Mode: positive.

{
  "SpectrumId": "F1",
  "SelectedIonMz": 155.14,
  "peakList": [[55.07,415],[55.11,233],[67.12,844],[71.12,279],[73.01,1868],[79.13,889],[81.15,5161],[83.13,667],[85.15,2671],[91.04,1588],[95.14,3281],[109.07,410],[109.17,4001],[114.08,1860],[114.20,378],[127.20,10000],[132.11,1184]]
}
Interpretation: Best ion formula, uncertain: C10H19O+. This spectrum alone may not be enough to confirm it. RT = 2.6 min

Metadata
Listed for the study as a whole: Synechococcus, environmental samples
Instrument: Orbitrap ID-X
Preparation in this study: Solid-phase extraction (PPL) of marine DOM and algal extracts; LC-MS/MS on Orbitrap ID-X, positive mode, data-dependent MS2.
This injection: extract: PPL solid-phase extraction; method: Orbitrap ID-X, positive mode, MS2
Dataset: DOM Interlab-LCMS 2021 - lab13
